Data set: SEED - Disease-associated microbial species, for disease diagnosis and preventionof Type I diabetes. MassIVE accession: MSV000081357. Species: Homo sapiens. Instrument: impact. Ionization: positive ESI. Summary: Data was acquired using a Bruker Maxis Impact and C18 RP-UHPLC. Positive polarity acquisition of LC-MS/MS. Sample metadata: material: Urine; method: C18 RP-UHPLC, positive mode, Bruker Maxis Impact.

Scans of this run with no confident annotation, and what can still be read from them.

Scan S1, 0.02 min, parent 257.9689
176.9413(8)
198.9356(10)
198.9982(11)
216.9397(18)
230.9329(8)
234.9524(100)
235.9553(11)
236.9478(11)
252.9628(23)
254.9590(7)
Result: Likely inorganic or metal-containing ion.

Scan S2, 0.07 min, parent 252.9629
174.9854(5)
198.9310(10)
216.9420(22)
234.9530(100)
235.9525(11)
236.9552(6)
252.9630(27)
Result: Likely inorganic or metal-containing ion.

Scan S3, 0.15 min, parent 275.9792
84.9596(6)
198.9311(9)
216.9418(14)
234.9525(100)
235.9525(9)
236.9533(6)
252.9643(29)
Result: Likely inorganic or metal-containing ion.

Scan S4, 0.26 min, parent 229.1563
70.0661(14) C4H8N+
96.0821(5) C6H10N+
100.0770(23) C5H10NO+
114.0563(11) C5H8NO2+
114.0922(6) C6H12NO+
124.0760(6) C7H10NO+
142.0875(100) C7H12NO2+ (C4H9NO lost)
143.0898(6)
229.1564(90) C11H21N2O3+ (precursor)
Result: Tentatively Tmap, CC(C(=O)N1CCCC1C(=O)[O-])[N+](C)(C)C (C11H21N2O3, [M]+).
Structure candidates, most likely first: 0.67 Tmap, CC(C(=O)N1CCCC1C(=O)[O-])[N+](C)(C)C as [M]+; 0.03 C[N+](C)(C)CCC(=O)N1CCCC1C(=O)O as [M]+ (in silico); 0.30 not listed

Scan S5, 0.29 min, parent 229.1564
70.0660(16) C4H8N+
96.0819(7) C6H10N+
100.0766(25) C5H10NO+
114.0571(12)
114.0922(8) C6H12NO+
124.0771(6) C7H10NO+
142.0875(100) C7H12NO2+ (C4H9NO lost)
229.1563(92) C11H21N2O3+ (precursor)
Result: Tentatively Tmap, CC(C(=O)N1CCCC1C(=O)[O-])[N+](C)(C)C (C11H21N2O3, [M]+).
Structure candidates, most likely first: 0.67 Tmap, CC(C(=O)N1CCCC1C(=O)[O-])[N+](C)(C)C as [M]+; 0.03 C[N+](C)(C)CCC(=O)N1CCCC1C(=O)O as [M]+ (in silico); 0.30 not listed

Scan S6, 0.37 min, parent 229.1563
70.0661(18) C4H8N+
96.0817(6) C6H10N+
100.0764(12) C5H10NO+
114.0559(10) C5H8NO2+
114.0922(6) C6H12NO+
124.0767(5) C7H10NO+
142.0875(100) C7H12NO2+ (C4H9NO lost)
143.0907(6)
229.1563(81) C11H21N2O3+ (precursor)
Result: Tentatively Tmap, CC(C(=O)N1CCCC1C(=O)[O-])[N+](C)(C)C (C11H21N2O3, [M]+).
Structure candidates, most likely first: 0.68 Tmap, CC(C(=O)N1CCCC1C(=O)[O-])[N+](C)(C)C as [M]+; 0.03 C[N+](C)(C)CCC(=O)N1CCCC1C(=O)O as [M]+ (in silico); 0.29 not listed

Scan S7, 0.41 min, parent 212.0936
105.0352(13) C7H5O+
111.0326(12)
122.0599(9) C7H8NO+ (C3H6O3 lost)
126.0560(100) C6H8NO2+ (C4H6O2 lost)
134.0609(24) C8H8NO+ (C2H6O3 lost)
135.0909(9)
148.0772(32) C9H10NO+ (CH2O2 + H2O lost)
150.0582(17)
176.0726(14) C10H10NO2+ (2 H2O lost)
194.0826(23) C10H12NO3+ (H2O lost)
Result: C10H14NO4+; most likely C10H13NO4 as [M+H]+. No structure assigned.

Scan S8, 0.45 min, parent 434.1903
127.0873(20) C6H11N2O+
169.0987(49) C8H13N2O2+
201.0708(37)
257.1981(10) C12H25N4O2+
272.1439(9) C12H22N3O2S+
306.1317(10) C12H24N3O2S2+
323.1587(17) C12H27N4O2S2+
392.1789(18) C15H30N5O3S2+ (C2H2O lost)
416.1815(10) C17H30N5O3S2+ (H2O lost)
434.1897(100) C17H32N5O4S2+ (precursor)
Result: C17H32N5O4S2+; most likely C17H31N5O4S2 as [M+H]+. No structure assigned. A better scan would help confirm this.

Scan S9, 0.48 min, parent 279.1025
84.0447(67) C4H6NO+
104.0541(48) C4H10NS+
122.0616(17)
123.0795(23) C8H11O+
130.0515(14) C5H8NO3+
133.0330(100) C5H9O2S+
136.0647(20)
136.0765(24) C8H10NO+
150.0594(40) C5H12NO2S+
168.0674(39)
Result: Tentatively gamma-Glutamylmethionine, CSCCC(NC(=O)CCC(N)C(=O)O)C(=O)O (C10H18N2O5S, [M+H]+).
Structure candidates for C10H18N2O5S [M+H]+, most likely first: 0.61 gamma-Glutamylmethionine, CSCCC(NC(=O)CCC(N)C(=O)O)C(=O)O; 0.39 not listed

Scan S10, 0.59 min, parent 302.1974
84.0817(16) C5H10N+
86.0970(27) C5H12N+
102.0921(83) C5H12NO+
123.1175(29) C9H15+
128.1083(20) C7H14NO+
145.0508(50) C6H9O4+
162.0771(26) C6H12NO4+
202.1095(100) C9H16NO4+
267.2100(15)
302.1992(42) C15H28NO5+ (precursor)
Result: Best ion formula, uncertain: C15H28NO5+.
Structure candidates for C15H27NO5 [M+H]+, most likely first: 0.14 CC1(C)CC(O)CC(C)(C)N1CCOC(=O)CCC(=O)O; 0.09 CC1(C)CC(O)CC(C)(C)N1CCOC(=O)CCOC=O; 0.07 CC1(C)CC(OC(=O)CCC(=O)O)CC(C)(C)N1CCO; 0.70 not listed

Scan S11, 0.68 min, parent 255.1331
84.0820(16) C5H10N+
109.0767(17) C6H9N2+
120.0809(18) C8H10N+
148.1129(100) C10H14N+
151.0876(26) C8H11N2O+
175.1231(32) C11H15N2+ (CH4O4 lost)
192.0667(15) C10H10NO3+ (C2H9NO lost)
195.1149(14) C10H15N2O2+ (C2H4O2 lost)
234.9526(21)
255.1318(12) C12H19N2O4+ (precursor)
Result: Best ion formula, uncertain: C12H19N2O4+. A better scan would help confirm this.

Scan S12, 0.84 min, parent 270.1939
98.0601(23) C5H8NO+
138.1296(18) C9H16N+
141.1035(18) C7H13N2O+
166.1229(18) C10H16NO+
183.1502(64) C10H19N2O+ (C2H5N3O lost)
203.0259(19)
211.1454(100) C11H19N2O2+ (CH5N3 lost)
212.1483(17)
253.0331(16)
270.1927(16) C12H24N5O2+ (precursor)
Result: Best ion formula, uncertain: C12H24N5O2+. A better scan would help confirm this.
Structure candidates for C12H23N5O2 [M+H]+, most likely first: 0.25 cyclo(L-Leu-Arg), CC(C)CC1NC(=O)C(CCCNC(=N)N)NC1=O; 0.03 CCC(C)C1NC(=O)C(CCCNC(=N)N)NC1=O (in silico); 0.72 not listed

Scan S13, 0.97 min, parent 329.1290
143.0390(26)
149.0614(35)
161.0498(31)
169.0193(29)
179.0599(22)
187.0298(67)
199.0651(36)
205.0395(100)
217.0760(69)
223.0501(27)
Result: Likely metal adduct ion.

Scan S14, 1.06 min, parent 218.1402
97.0666(10) C6H9O+
105.0347(11) C7H5O+
109.1014(10) C8H13+
136.1134(16) C9H14N+ (CH6O4 lost)
137.0950(12) C9H13O+ (CH7NO3 lost)
154.1238(100) C9H16NO+ (CH2O2 + H2O lost)
155.1249(10)
172.1345(23) C9H18NO2+ (CH2O2 lost)
198.9967(10)
215.0242(16)
Result: Best ion formula, uncertain: C10H20NO4+.

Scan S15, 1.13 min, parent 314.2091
105.0345(54) C7H5O+
110.0722(95) C5H8N3+
149.0610(100) C9H9O2+
150.0630(18)
156.0779(30)
159.0668(13) C7H11O4+
203.0581(9)
216.1250(38) C10H18NO4+ (C5H10N2 lost)
268.2018(46) C14H26N3O2+ (CH2O2 lost)
314.2086(41) C15H28N3O4+ (precursor)
Result: Best ion formula, uncertain: C15H28N3O4+.

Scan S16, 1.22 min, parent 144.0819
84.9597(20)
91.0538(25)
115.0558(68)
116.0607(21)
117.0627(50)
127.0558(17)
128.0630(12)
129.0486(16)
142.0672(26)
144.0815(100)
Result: The ion is C10H10N+.

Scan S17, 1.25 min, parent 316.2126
105.0343(40) C7H5O+
110.0722(22)
144.0807(17) C10H10N+
149.0607(100) C9H9O2+
150.0645(20)
159.0670(23)
176.0931(18) C7H14NO4+
216.1245(77) C10H18NO4+
268.2049(11)
316.2143(26)
Result: [M+H]+ of C16H29NO5; a weak lead is COC(=O)CCC(=O)OCCN1C(C)(C)CC(O)CC1(C)C or something close to it.
Structure candidates for C16H29NO5 [M+H]+, most likely first: 0.41 COC(=O)CCC(=O)OCCN1C(C)(C)CC(O)CC1(C)C; 0.07 C=C(CC(=O)OC)OOCCN1C(C)(C)CC(O)CC1(C)C; 0.05 COC(=O)CCC(=O)OCCN1C(C)(C)CCC(O)C1(C)C; 0.47 not listed

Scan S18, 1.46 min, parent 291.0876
119.0495(11) C8H7O+
123.0444(56) C7H7O2+
139.0399(100) C7H7O3+
144.1024(8)
147.0457(26) C9H7O2+
161.0601(14) C10H9O2+
165.0567(9)
207.0645(11) C11H11O4+ (C4H4O2 lost)
217.0762(13)
261.0673(9)
Result: [M+H]+ of C15H14O6, probably epicatechin, Oc1cc(O)c2c(c1)OC(c1ccc(O)c(O)c1)C(O)C2.
Structure candidates for C15H14O6 [M+H]+, most likely first: 0.78 epicatechin, Oc1cc(O)c2c(c1)OC(c1ccc(O)c(O)c1)C(O)C2; 0.22 not listed

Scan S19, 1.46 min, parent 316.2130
99.0450(8) C5H7O2+
105.0343(27) C7H5O+
115.0397(13) C5H7O3+
149.0605(100) C9H9O2+
150.0636(11)
159.0666(38) C7H11O4+
176.0929(16) C7H14NO4+
216.1249(76) C10H18NO4+
217.1289(7)
316.2145(29) C16H30NO5+ (precursor)
Result: [M+H]+ of C16H29NO5; a weak lead is COC(=O)CCC(=O)OCCN1C(C)(C)CC(O)CC1(C)C or something close to it.
Structure candidates for C16H29NO5 [M+H]+, most likely first: 0.41 COC(=O)CCC(=O)OCCN1C(C)(C)CC(O)CC1(C)C; 0.07 C=C(CC(=O)OC)OOCCN1C(C)(C)CC(O)CC1(C)C; 0.05 COC(=O)CCC(=O)OCCN1C(C)(C)CCC(O)C1(C)C; 0.47 not listed

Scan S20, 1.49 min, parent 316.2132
99.0450(15) C5H7O2+
105.0341(46) C7H5O+
115.0393(18) C5H7O3+
149.0611(83) C9H9O2+
150.0665(12)
159.0656(49) C7H11O4+
176.0935(21) C7H14NO4+
216.1242(100) C10H18NO4+
274.0350(13)
316.2119(25) C16H30NO5+ (precursor)
Result: [M+H]+ of C16H29NO5; a weak lead is COC(=O)CCC(=O)OCCN1C(C)(C)CC(O)CC1(C)C or something close to it.
Structure candidates for C16H29NO5 [M+H]+, most likely first: 0.41 COC(=O)CCC(=O)OCCN1C(C)(C)CC(O)CC1(C)C; 0.07 C=C(CC(=O)OC)OOCCN1C(C)(C)CC(O)CC1(C)C; 0.05 COC(=O)CCC(=O)OCCN1C(C)(C)CCC(O)C1(C)C; 0.47 not listed

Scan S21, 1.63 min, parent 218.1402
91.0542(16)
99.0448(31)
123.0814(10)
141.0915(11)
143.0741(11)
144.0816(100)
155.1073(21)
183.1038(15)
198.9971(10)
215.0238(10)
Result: The ion is C10H20NO4+.

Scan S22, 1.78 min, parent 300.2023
89.0607(25) C4H9O2+
114.0648(12)
137.0609(100) C8H9O2+
217.0387(15)
237.0365(13)
241.0389(21)
255.0507(13)
259.0493(17)
281.0302(13)
281.1340(12)
Result: [M+NH4]+ of C12H26O7; a weak lead is Hexaethylene glycol, OCCOCCOCCOCCOCCOCCO or something close to it. A better scan would help confirm this.
Structure candidates for C12H26O7 [M+NH4]+, most likely first: 0.35 Hexaethylene glycol, OCCOCCOCCOCCOCCOCCO; 0.65 not listed

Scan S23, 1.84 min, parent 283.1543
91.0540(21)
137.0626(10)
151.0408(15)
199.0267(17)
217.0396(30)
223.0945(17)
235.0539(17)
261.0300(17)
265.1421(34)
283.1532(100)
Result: Best ion formula, uncertain: C15H23O5+.

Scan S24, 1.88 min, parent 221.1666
130.0661(17)
131.0738(64)
134.0983(19) C9H12N+ (C4H9NO lost)
146.0981(100) C10H12N+ (C3H9NO lost)
159.0937(19)
160.1006(62)
161.1080(23) C10H13N2+ (C3H8O lost)
163.1237(38) C10H15N2+ (C3H6O lost)
171.1060(23)
186.1280(19) C13H16N+ (H2O + NH3 lost)
Result: C13H21N2O+; most likely C13H20N2O as [M+H]+. No structure assigned.

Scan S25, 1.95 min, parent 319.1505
151.0624(9) C6H7N4O+
199.0299(12)
217.0407(26)
231.0782(27) C12H11N2O3+ (C2H8N4 lost)
235.0491(24)
259.1199(36) C13H15N4O2+ (CH4N2O lost)
277.1309(100) C13H17N4O3+ (CH2N2 lost)
278.1324(11)
284.1140(11) C14H14N5O2+ (H2O + NH3 lost)
302.1260(39) C14H16N5O3+ (NH3 lost)
Result: Best ion formula, uncertain: C14H19N6O3+. A better scan would help confirm this.

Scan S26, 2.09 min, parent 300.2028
89.0609(34) C4H9O2+
122.0360(8)
133.0866(15) C6H13O3+
137.0612(100) C8H9O2+
153.0545(7) C8H9O3+
177.1120(8)
203.0620(7)
235.0501(6)
281.1365(12)
283.1766(6) C12H27O7+ (NH3 lost)
Result: Tentatively Hexaethylene glycol, OCCOCCOCCOCCOCCOCCO (C12H26O7, [M+NH4]+). A better scan would help confirm this.
Structure candidates for C12H26O7 [M+NH4]+, most likely first: 0.67 Hexaethylene glycol, OCCOCCOCCOCCOCCOCCO; 0.33 not listed

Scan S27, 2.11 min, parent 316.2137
81.0709(12) C6H9+
84.0811(13) C5H10N+
102.0919(85) C5H12NO+
105.0341(46) C7H5O+
115.0400(15) C5H7O3+
123.1171(30) C9H15+
149.0605(100) C9H9O2+
150.0637(11)
203.0625(11)
316.2148(13) C16H30NO5+ (precursor)
Result: Best ion formula, uncertain: C16H30NO5+. A better scan would help confirm this.

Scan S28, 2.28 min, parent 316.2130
81.0704(11) C6H9+
84.0809(7) C5H10N+
102.0920(100) C5H12NO+
105.0345(15) C7H5O+
115.0388(11) C5H7O3+
123.1176(38) C9H15+
128.1079(16) C7H14NO+
149.0603(36) C9H9O2+
158.1192(5) C8H16NO2+
316.2131(23) C16H30NO5+ (precursor)
Result: C16H30NO5+; most likely C16H29NO5 as [M+H]+. No structure assigned. Likely class: Fatty Acyls.
Structure candidates for C16H29NO5 [M+H]+, most likely first: 0.21 COC(=O)CCC(=O)OCCN1C(C)(C)CC(O)CC1(C)C; 0.06 COC(=O)CCC(=O)OC1CC(C)(C)N(CCO)C(C)(C)C1 (in silico); 0.73 not listed

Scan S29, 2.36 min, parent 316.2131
81.0706(9) C6H9+
84.0815(9) C5H10N+
102.0920(100) C5H12NO+
103.0953(4)
105.0343(5) C7H5O+
115.0393(11) C5H7O3+
123.1172(33) C9H15+
128.1079(11) C7H14NO+
149.0612(14) C9H9O2+
316.2122(18) C16H30NO5+ (precursor)
Result: C16H30NO5+; most likely C16H29NO5 as [M+H]+. No structure assigned.
Structure candidates for C16H29NO5 [M+H]+, most likely first: 0.11 COC(=O)CCC(=O)OCCN1C(C)(C)CC(O)CC1(C)C; 0.03 CC1(C)CC(OC(=O)CCCC(=O)O)CC(C)(C)N1CCO (in silico); 0.03 COC(=O)CCC(=O)OC1CC(C)(C)N(CCO)C(C)(C)C1 (in silico); 0.83 not listed

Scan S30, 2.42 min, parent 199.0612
91.0542(13) C7H7+
95.0489(15) C6H7O+
105.0435(10)
121.0648(12) C8H9O+ (CH2O4 lost)
125.0237(59) C6H5O3+ (C3H6O2 lost)
140.0482(100)
174.9853(19)
176.9820(12)
181.0490(12) C9H9O4+ (H2O lost)
181.0857(9)
Result: Tentatively Syringic acid, COc1cc(C(=O)O)cc(OC)c1O (C9H10O5, [M+H]+).
Structure candidates for C9H10O5 [M+H]+, most likely first: 0.56 Syringic acid, COc1cc(C(=O)O)cc(OC)c1O; 0.22 3-Hydroxy-4,5-dimethoxybenzoic acid, COc1cc(C(=O)O)cc(O)c1OC; 0.22 not listed
